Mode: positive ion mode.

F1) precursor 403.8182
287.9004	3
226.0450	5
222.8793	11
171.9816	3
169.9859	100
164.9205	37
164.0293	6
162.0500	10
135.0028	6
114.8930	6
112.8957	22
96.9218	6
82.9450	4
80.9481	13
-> Reads as inorganic or metal-containing ion. Estimated probability 0.80. tR 18 s.
